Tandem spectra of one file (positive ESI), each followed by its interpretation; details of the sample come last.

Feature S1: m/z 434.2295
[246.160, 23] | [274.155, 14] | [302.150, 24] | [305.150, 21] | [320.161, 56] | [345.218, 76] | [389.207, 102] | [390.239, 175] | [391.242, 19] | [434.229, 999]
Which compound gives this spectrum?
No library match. Tentative formulas, best first: C22H32N3O6+ (score 0.23, explains 92%). Precursor loses CO2 to 390.239, CH3NO to 389.207. Observed at 123 s.

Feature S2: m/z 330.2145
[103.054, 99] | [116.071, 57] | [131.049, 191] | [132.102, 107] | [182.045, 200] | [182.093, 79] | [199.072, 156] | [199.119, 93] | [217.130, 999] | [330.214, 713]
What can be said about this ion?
Tentative composition C14H28N5O4+. Observed at 99 s.
Fragment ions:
330.214 C14H28N5O4+ precursor
217.130 C8H17N4O3+
199.119 C8H15N4O2+
199.072 C8H11N2O4+
182.093 C8H12N3O2+
132.102 C6H14NO2+
131.049 C9H7O+
116.071 C5H10NO2+
103.054 C8H7+

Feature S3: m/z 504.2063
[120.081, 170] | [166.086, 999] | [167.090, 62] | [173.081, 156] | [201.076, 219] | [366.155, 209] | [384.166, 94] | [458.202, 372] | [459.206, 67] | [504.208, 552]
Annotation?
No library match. No confident formula. Precursor loses CH2O2 to 458.202. Low-mass fragments fit 120.081 C8H10N+. Possible markers: 120.081 (phenylalanine immonium). Observed at 54 s.

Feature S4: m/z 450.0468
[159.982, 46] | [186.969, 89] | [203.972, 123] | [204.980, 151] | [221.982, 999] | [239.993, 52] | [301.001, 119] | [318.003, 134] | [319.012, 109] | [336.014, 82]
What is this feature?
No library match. Tentative formulas, best first: C14H18N3O10P2+ (score 0.12, explains 100%). Precursor loses C5H8O4 to 318.003. Observed at 37 s.

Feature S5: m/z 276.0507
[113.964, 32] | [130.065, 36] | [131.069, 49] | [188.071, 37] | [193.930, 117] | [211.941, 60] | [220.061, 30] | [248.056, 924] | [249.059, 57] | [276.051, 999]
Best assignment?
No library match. Tentative formulas, best first: C13H10NO6+ (score 0.82, explains 46%). If right, neutral C13H9NO6, [M+H]+. Assuming C13H10NO6+: assigned ions: 248.056 C12H10NO5+, 188.071 C11H10NO2+. Precursor loses CO to 248.056. Observed at 103 s.

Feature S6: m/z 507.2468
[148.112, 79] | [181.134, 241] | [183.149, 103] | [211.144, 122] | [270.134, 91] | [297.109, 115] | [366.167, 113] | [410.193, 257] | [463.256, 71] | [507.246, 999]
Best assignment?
Ion C24H35N4O8+, likely [M+H]+ of C24H34N4O8; structure open. A better scan would help confirm this. Observed at 105 s.
Candidates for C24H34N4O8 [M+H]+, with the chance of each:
CC(C)C(NC(=O)C1CCCN1C(=O)C(N)Cc1ccc(O)cc1)C(=O)NC(CCC(=O)O)C(=O)O (in silico) (0.13)
other (0.87)
Fragment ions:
507.246 C24H35N4O8+ precursor
463.256 C23H35N4O6+ loss of CO2
410.193 C19H28N3O7+ loss of C5H7NO
366.167 C17H24N3O6+
297.109 C13H17N2O6+
270.134 C13H20NO5+
211.144 C11H19N2O2+
183.149 C10H19N2O+
181.134 C10H17N2O+
148.112 C10H14N+

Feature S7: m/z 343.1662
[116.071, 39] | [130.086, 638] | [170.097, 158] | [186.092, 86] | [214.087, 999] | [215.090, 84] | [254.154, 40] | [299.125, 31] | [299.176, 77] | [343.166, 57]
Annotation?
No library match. Tentative formulas, best first: C19H23N2O4+ (score 0.19, explains 82%). Low-mass fragments fit 170.097 C12H12N+. Observed at 112 s.

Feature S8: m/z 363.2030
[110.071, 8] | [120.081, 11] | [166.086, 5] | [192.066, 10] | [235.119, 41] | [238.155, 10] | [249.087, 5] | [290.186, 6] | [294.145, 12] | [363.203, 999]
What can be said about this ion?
Ion C18H27N4O4+, likely [M+H]+ of C18H26N4O4; structure open. Observed at 124 s.
Candidates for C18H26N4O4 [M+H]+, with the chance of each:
CCOC(=O)c1cnc(N2C3CCC2CN(C(=O)OC(C)(C)C)C3)nc1 (0.11)
CCOC(=O)c1cnc(N2CC3CN(C(=O)OC(C)(C)C)CC3C2)nc1 (0.03)
other (0.86)
Fragment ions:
363.203 C18H27N4O4+ precursor
294.145 C14H20N3O4+ loss of C4H7N
290.186 C16H24N3O2+ loss of C2H3NO2
249.087 C12H13N2O4+
238.155 C12H20N3O2+
235.119 C11H15N4O2+
192.066 C10H10NO3+
166.086 C9H12NO2+
120.081 C8H10N+
110.071 C5H8N3+

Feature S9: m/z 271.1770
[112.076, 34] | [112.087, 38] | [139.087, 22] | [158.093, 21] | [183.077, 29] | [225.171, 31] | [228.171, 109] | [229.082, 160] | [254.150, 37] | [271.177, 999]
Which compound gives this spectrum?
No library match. No confident formula. Precursor loses NH3 to 254.150, HNCO to 228.171, CH2O2 to 225.171. Observed at 99 s.

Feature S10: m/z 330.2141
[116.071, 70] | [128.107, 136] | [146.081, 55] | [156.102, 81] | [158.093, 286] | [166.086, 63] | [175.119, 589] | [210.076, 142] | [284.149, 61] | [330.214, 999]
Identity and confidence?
Ion C14H28N5O4+, likely [M+H]+ of C14H27N5O4; structure open. Observed at 69 s.
Fragment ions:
330.214 C14H28N5O4+ precursor
284.149 C12H20N4O4+•
175.119 C6H15N4O2+
166.086 C9H12NO2+
158.093 C6H12N3O2+
156.102 C8H14NO2+
146.081 C6H12NO3+
128.107 C7H14NO+
116.071 C5H10NO2+

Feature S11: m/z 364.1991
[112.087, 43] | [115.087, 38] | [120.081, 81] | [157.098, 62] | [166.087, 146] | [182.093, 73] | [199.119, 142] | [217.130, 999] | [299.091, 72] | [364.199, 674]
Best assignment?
[M+H]+ of C17H25N5O4; a weak lead is CC(=O)NC(CCCN=C(N)N)C(=O)NC(Cc1ccccc1)C(=O)O or something close to it. Likely class: Polypeptides. Observed at 107 s.
Candidates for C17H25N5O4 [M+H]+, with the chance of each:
CC(=O)NC(CCCN=C(N)N)C(=O)NC(Cc1ccccc1)C(=O)O (0.41)
other (0.59)
Fragment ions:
364.199 C17H26N5O4+ precursor
217.130 C8H17N4O3+
199.119 C8H15N4O2+
182.093 C8H12N3O2+
166.087 C9H12NO2+
157.098 C7H13N2O2+
120.081 C8H10N+
112.087 C5H10N3+

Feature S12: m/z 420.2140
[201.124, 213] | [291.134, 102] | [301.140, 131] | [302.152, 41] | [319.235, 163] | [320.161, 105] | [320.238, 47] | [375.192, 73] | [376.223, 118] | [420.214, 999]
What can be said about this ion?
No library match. No confident formula. Precursor loses CO2 to 376.223, CH3NO to 375.192. Observed at 100 s.

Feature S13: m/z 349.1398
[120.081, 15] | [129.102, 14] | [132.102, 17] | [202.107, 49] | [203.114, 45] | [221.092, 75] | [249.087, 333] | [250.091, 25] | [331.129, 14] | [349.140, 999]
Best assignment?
Tentative composition C17H21N2O6+. Observed at 103 s.
Fragment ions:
349.140 C17H21N2O6+ precursor
331.129 C17H19N2O5+ loss of H2O
249.087 C12H13N2O4+
221.092 C11H13N2O3+
202.107 C9H16NO4+
132.102 C6H14NO2+
129.102 C6H13N2O+
120.081 C8H10N+

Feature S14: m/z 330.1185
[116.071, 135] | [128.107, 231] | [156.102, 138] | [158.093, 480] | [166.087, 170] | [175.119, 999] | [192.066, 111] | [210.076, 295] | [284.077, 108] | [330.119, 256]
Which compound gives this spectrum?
The ion is C14H20NO8+. A better scan would help confirm this. Observed at 67 s.

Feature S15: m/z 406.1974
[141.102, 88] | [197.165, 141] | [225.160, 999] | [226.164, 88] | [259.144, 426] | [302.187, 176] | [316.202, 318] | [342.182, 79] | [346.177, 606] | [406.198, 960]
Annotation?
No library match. Tentative formulas, best first: C20H28N3O6+ (score 0.80, explains 86%). If right, neutral C20H27N3O6, [M+H]+. Assuming C20H28N3O6+: fragment formulas: 346.177 C18H24N3O4+, 342.182 C19H24N3O3+, 316.202 C18H26N3O2+, 302.187 C17H24N3O2+, 259.144 C15H19N2O2+, 225.160 C12H21N2O2+, 197.165 C11H21N2O+, 141.102 C7H13N2O+. Precursor loses C2H4O2 to 346.177. Observed at 92 s.

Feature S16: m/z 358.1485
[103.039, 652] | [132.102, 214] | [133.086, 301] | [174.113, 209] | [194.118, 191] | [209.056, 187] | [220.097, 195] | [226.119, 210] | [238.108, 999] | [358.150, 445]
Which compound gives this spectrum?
Tentative composition C16H24NO8+. Observed at 122 s.
Fragment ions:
358.150 C16H24NO8+ precursor
238.108 C12H16NO4+
226.119 C12H18O4+•
220.097 C12H14NO3+
194.118 C11H16NO2+
174.113 C8H16NO3+
133.086 C6H13O3+
132.102 C6H14NO2+
103.039 C4H7O3+

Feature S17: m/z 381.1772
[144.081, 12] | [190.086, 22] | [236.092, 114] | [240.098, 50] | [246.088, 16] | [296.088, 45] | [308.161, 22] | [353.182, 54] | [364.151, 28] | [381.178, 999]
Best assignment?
Ion C17H25N4O6+, likely [M+H]+ of C17H24N4O6; structure open. Observed at 52 s.
Fragment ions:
381.178 C17H25N4O6+ precursor
364.151 C17H22N3O6+ loss of NH3
353.182 C16H25N4O5+ loss of CO
308.161 C15H22N3O4+ loss of C2H3NO2
296.088 C12H14N3O6+ loss of C5H11N
246.088 C12H12N3O3+
240.098 C10H14N3O4+
236.092 C12H14NO4+
190.086 C11H12NO2+
144.081 C10H10N+

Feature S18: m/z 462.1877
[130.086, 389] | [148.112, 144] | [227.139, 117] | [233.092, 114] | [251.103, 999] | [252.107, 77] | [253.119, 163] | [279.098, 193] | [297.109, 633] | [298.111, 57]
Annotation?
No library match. Tentative formulas, best first: C22H28N3O8+ (score 0.27, explains 100%). Low-mass fragments fit 148.112 C10H14N+, 130.086 C6H12NO2+. Observed at 112 s.

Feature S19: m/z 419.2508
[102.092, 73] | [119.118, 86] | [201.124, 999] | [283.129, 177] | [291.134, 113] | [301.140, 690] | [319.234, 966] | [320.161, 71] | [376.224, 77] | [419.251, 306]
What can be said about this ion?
[M+H]+ of C18H34N4O7; best candidate, uncertain: bisucaberin B, NCCCCCN(O)C(=O)CCC(=O)NCCCCCN(O)C(=O)CCC(=O)O. Likely class: Fatty Acyls. Observed at 100 s.
Candidates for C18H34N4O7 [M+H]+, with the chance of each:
bisucaberin B, NCCCCCN(O)C(=O)CCC(=O)NCCCCCN(O)C(=O)CCC(=O)O (0.59)
other (0.41)
Fragment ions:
419.251 C18H35N4O7+ precursor
320.161 C16H22N3O4+ loss of C2H13NO3
319.234 C14H31N4O4+
301.140 C13H21N2O6+
291.134 C15H19N2O4+
201.124 C9H17N2O3+
119.118 C5H15N2O+
102.092 C5H12NO+

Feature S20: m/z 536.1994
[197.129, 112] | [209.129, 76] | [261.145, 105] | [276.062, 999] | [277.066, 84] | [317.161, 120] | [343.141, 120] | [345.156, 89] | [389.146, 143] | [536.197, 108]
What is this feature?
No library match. No confident formula. Observed at 122 s.

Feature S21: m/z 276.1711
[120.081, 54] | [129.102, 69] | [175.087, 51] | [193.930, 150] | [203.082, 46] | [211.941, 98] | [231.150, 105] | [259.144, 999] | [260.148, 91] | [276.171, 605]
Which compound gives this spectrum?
Tentative composition C15H22N3O2+. Observed at 63 s.
Candidates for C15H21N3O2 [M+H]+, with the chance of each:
3-(4-aminobutyl)-6-benzylpiperazine-2,5-dione, NCCCCC1NC(=O)C(Cc2ccccc2)NC1=O (0.28)
other (0.72)
Fragment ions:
276.171 C15H22N3O2+ precursor
259.144 C15H19N2O2+ loss of NH3
231.150 C14H19N2O+ loss of CH3NO
203.082 C11H11N2O2+ loss of C4H11N
175.087 C10H11N2O+
129.102 C6H13N2O+
120.081 C8H10N+

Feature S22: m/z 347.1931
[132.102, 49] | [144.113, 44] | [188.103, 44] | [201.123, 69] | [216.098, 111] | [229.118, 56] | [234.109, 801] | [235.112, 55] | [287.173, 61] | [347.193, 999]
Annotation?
Tentative composition C14H27N4O6+. Observed at 82 s.
Fragment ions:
347.193 C14H27N4O6+ precursor
287.173 C12H23N4O4+ loss of C2H4O2
234.109 C8H16N3O5+
229.118 C10H17N2O4+
216.098 C8H14N3O4+
201.123 C9H17N2O3+
188.103 C7H14N3O3+
144.113 C6H14N3O+
132.102 C6H14NO2+

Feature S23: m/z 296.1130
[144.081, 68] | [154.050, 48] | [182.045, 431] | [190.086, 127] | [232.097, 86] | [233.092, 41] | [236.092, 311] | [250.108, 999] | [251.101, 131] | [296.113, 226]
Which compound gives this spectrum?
[M+H]+ of C14H17NO6; best candidate, uncertain: 2-[[(1R)-1-carboxy-2-phenylethyl]amino]pentanedioic acid, O=C(O)CCC(NC(Cc1ccccc1)C(=O)O)C(=O)O. Observed at 42 s.
Candidates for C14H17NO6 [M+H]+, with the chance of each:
2-[[(1R)-1-carboxy-2-phenylethyl]amino]pentanedioic acid, O=C(O)CCC(NC(Cc1ccccc1)C(=O)O)C(=O)O (0.56)
2-[(1-carboxy-3-phenylpropyl)amino]butanedioic acid, O=C(O)CC(NC(CCc1ccccc1)C(=O)O)C(=O)O (0.04)
other (0.40)
Fragment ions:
296.113 C14H18NO6+ precursor
250.108 C13H16NO4+ loss of CH2O2
236.092 C12H14NO4+ loss of C2H4O2
232.097 C13H14NO3+ loss of CH2O2 + H2O
190.086 C11H12NO2+
182.045 C8H8NO4+
154.050 C7H8NO3+
144.081 C10H10N+

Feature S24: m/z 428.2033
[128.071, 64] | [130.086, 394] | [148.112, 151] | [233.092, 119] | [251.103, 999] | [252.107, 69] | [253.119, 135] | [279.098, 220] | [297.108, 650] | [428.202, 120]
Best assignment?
Ion C19H30N3O8+, likely [M+H]+ of C19H29N3O8; structure open. Observed at 96 s.
Fragment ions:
428.202 C19H30N3O8+ precursor
297.108 C13H17N2O6+
279.098 C13H15N2O5+
253.119 C12H17N2O4+
251.103 C12H15N2O4+
233.092 C12H13N2O3+
148.112 C10H14N+
130.086 C6H12NO2+
128.071 C6H10NO2+

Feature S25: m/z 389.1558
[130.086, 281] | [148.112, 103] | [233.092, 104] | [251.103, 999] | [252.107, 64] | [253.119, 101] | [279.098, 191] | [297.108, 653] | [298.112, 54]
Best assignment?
Tentative composition C16H25N2O9+. Observed at 85 s.
Fragment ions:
297.108 C13H17N2O6+ loss of C3H8O3
279.098 C13H15N2O5+
253.119 C12H17N2O4+
251.103 C12H15N2O4+
148.112 C10H14N+
130.086 C6H12NO2+

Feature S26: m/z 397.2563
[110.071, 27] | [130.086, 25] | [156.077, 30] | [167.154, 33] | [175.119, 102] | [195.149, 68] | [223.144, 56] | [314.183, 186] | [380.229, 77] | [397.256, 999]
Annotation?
Tentative composition C18H33N6O4+. Observed at 38 s.
Fragment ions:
397.256 C18H33N6O4+ precursor
380.229 C18H30N5O4+ loss of NH3
314.183 C13H24N5O4+ loss of C5H9N
223.144 C12H19N2O2+
195.149 C11H19N2O+
175.119 C6H15N4O2+
167.154 C10H19N2+
156.077 C6H10N3O2+
130.086 C6H12NO2+
110.071 C5H8N3+

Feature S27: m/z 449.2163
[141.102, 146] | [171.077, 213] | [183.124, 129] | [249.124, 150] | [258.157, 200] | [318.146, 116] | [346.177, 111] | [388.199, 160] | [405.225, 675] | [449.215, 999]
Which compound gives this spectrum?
Ion C20H29N6O6+, likely [M+H]+ of C20H28N6O6; structure open. Observed at 102 s.
Fragment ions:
449.215 C20H29N6O6+ precursor
405.225 C19H29N6O4+ loss of CO2
388.199 C19H26N5O4+ loss of CH3NO2
346.177 C18H24N3O4+
318.146 C16H20N3O4+
258.157 C10H20N5O3+
249.124 C13H17N2O3+
183.124 C8H15N4O+
171.077 C7H11N2O3+
141.102 C7H13N2O+

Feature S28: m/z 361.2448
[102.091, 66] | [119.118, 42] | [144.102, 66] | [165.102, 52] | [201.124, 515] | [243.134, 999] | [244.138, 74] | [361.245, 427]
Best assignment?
[M+H]+ of C16H32N4O5; best candidate, uncertain: CC(=O)N(O)CCCCCNC(=O)CCC(=O)N(O)CCCCCN. Observed at 84 s.
Candidates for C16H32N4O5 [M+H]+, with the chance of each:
CC(=O)N(O)CCCCCNC(=O)CCC(=O)N(O)CCCCCN (0.64)
other (0.36)
Fragment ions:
361.245 C16H33N4O5+ precursor
243.134 C11H19N2O4+
201.124 C9H17N2O3+
165.102 C9H13N2O+
144.102 C7H14NO2+
119.118 C5H15N2O+
102.091 C5H12NO+

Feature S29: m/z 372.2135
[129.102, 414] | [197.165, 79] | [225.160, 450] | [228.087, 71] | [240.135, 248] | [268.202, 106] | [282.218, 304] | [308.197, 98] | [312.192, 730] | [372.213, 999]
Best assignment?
Ion C17H30N3O6+, likely [M+H]+ of C17H29N3O6; structure open. Observed at 95 s.
Fragment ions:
372.213 C17H30N3O6+ precursor
312.192 C15H26N3O4+ loss of C2H4O2
308.197 C16H26N3O3+ loss of CH2O2 + H2O
282.218 C15H28N3O2+ loss of C2H2O4
268.202 C14H26N3O2+
240.135 C11H18N3O3+
228.087 C10H14NO5+
225.160 C12H21N2O2+
197.165 C11H21N2O+
129.102 C6H13N2O+

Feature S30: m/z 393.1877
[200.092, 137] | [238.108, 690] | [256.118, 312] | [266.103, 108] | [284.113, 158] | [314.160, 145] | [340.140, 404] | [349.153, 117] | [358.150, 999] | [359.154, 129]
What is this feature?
Tentative composition C16H29N2O9+. Another ion of the same compound would help confirm this. Observed at 124 s.
Fragment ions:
358.150 C16H24NO8+ loss of H2O + NH3
340.140 C16H22NO7+ loss of 2 H2O + NH3
314.160 C15H24NO6+ loss of CH5NO3
284.113 C13H18NO6+
266.103 C13H16NO5+
256.118 C12H18NO5+
200.092 C9H14NO4+

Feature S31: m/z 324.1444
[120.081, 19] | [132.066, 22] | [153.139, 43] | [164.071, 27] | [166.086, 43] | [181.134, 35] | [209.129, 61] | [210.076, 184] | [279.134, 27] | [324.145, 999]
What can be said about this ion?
Tentative composition C16H22NO6+. Another ion of the same compound would help confirm this. Observed at 101 s.
Fragment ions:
324.145 C16H22NO6+ precursor
210.076 C10H12NO4+
166.086 C9H12NO2+
164.071 C9H10NO2+
132.066 C5H10NO3+
120.081 C8H10N+

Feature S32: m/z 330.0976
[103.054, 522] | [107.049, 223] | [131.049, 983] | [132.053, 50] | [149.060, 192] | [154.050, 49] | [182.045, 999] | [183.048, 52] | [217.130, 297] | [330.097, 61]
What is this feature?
Tentative composition C17H16NO6+. Observed at 88 s.
Fragment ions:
330.097 C17H16NO6+ precursor
182.045 C8H8NO4+
154.050 C7H8NO3+
149.060 C9H9O2+
131.049 C9H7O+
107.049 C7H7O+
103.054 C8H7+

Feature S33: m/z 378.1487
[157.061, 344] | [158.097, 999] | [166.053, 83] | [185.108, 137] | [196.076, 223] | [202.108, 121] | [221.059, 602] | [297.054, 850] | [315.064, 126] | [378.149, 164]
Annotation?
Ion C18H24N3O4S+, likely [M+H]+ of C18H23N3O4S; structure open. Observed at 110 s.
Candidates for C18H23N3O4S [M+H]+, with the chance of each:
CC1NC(C(=O)NC(CC[S+](C)[O-])C(=O)O)Cc2c1[nH]c1ccccc21 (in silico) (0.10)
other (0.90)
Fragment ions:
378.149 C18H24N3O4S+ precursor
202.108 C9H16NO4+
185.108 C12H13N2+
166.053 C5H12NO3S+
158.097 C11H12N+
157.061 C6H9N2O3+

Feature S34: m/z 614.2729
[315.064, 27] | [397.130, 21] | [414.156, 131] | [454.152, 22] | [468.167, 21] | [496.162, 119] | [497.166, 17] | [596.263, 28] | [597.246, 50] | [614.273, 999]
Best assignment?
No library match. Tentative formulas, best first: C31H40N3O10+ (score 0.21, explains 97%). Precursor loses NH3 to 597.246, H2O to 596.263. Observed at 62 s.

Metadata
Species: Actinobacteria bacterium OV320
Instrument: Q Exactive
Preparation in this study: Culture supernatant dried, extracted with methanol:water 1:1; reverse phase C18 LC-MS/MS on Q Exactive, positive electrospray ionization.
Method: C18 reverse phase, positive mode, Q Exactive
Medium: R2A
Extract: methanol-water (1:1)
Material: culture supernatant
Strain: Actinobacteria bacterium OV320
Title: Populus trees 153 microbial isolates
